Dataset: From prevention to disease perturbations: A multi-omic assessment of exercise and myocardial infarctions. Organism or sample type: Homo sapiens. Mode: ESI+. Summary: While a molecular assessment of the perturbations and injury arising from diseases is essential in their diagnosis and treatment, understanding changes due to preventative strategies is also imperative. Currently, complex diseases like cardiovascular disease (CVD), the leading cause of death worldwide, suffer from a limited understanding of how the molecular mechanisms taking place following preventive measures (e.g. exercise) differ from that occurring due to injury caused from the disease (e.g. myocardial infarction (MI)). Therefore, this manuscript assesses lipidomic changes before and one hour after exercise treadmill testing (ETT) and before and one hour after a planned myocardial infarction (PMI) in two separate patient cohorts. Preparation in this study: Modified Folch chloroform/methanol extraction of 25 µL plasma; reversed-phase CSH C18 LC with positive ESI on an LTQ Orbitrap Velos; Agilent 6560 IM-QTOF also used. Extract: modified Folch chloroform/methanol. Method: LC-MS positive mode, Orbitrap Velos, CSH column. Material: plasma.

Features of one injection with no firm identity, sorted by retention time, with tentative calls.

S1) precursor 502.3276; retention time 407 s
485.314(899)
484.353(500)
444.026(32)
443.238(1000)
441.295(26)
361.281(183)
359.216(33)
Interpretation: Best ion formula, uncertain: C26H49NO6P+. This scan alone may not settle the call. Some main peaks are unassigned, so the spectrum may be mixed.

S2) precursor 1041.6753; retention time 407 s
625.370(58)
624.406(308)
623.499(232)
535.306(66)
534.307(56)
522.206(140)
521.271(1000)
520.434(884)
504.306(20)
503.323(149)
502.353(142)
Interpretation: Best ion formula, uncertain: C52H101N2O14P2+. The selected precursor is its M+2 isotope peak.

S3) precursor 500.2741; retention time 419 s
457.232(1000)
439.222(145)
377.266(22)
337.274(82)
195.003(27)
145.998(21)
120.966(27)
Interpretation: Tentatively the lipid LPE 18:2 (C23H44NO7P, [M+Na]+). Estimated probability 0.53.
Annotated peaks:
337.274 C21H37O3+ (loss of C2H7NNaO4P)
439.222 C21H37NaO6P+ (loss of C2H7NO)
457.232 C21H39NaO7P+ (loss of C2H5N)

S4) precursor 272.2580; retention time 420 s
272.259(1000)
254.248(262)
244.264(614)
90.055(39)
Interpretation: C16H34NO2+; most likely C16H33NO2 as [M+H]+. No structure assigned. Estimated probability 0.84.
Annotated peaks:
90.055 C3H8NO2+ (loss of C13H26)
244.264 C15H34NO+ (loss of CO)
254.248 C16H32NO+ (loss of H2O)
272.259 C16H34NO2+ (precursor)

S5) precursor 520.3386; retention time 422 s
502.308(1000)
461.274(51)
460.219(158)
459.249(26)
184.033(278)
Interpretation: The ion is C26H51NO7P+. This scan alone may not settle the call.

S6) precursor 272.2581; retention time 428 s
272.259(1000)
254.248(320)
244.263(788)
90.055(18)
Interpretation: C16H34NO2+; most likely C16H33NO2 as [M+H]+. No structure assigned. Estimated probability 0.84.
Annotated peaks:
244.263 C15H34NO+ (loss of CO)
254.248 C16H32NO+ (loss of H2O)
272.259 C16H34NO2+ (precursor)

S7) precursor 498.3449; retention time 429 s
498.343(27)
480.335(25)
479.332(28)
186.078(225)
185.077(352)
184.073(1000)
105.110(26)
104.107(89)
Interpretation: Best ion formula, uncertain: C24H51NO7P+. The selected precursor is its M+2 isotope peak. Estimated probability 0.82.

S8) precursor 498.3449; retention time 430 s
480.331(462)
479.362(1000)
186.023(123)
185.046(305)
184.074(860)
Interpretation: Best ion formula, uncertain: C24H51NO7P+. The selected precursor is its M+2 isotope peak.

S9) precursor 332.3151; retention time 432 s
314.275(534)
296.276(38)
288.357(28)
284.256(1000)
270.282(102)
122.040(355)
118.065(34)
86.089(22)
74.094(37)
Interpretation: Best ion formula, uncertain: C19H42NO3+. This scan alone may not settle the call.

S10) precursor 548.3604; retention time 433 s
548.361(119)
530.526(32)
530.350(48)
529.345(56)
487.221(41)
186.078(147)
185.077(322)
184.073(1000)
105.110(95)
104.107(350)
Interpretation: Tentatively the lipid LPC 20:3 (C28H52NO7P, [M+H]+). The selected precursor is its M+2 isotope peak. Estimated probability 0.62.

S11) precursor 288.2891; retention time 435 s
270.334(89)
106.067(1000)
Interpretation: The ion is C17H38NO2+. Some main peaks are unassigned, so the spectrum may be mixed.

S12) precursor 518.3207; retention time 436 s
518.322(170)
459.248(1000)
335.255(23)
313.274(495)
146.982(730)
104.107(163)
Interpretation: Tentatively the lipid LPC 16:0 (C24H50NO7P, [M+Na]+). Estimated probability 0.64.
Annotated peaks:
104.107 C5H14NO+
146.982 C2H5NaO4P+
313.274 C19H37O3+
459.248 C21H41NaO7P+ (loss of C3H9N)
518.322 C24H50NNaO7P+ (precursor)

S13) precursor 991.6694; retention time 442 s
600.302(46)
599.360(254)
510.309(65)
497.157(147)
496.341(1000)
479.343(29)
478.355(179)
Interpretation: The ion is C48H101N2O14P2+. This scan alone may not settle the call. Estimated probability 0.96.
Annotated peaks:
599.360 C27H57N2O8P2+

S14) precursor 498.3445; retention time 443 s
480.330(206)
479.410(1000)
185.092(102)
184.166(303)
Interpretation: Best ion formula, uncertain: C24H51NO7P+. The selected precursor is its M+2 isotope peak.

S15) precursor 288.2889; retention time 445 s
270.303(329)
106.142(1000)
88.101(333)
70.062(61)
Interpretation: Best ion formula, uncertain: C17H38NO2+. Some main peaks are unassigned, so the spectrum may be mixed.
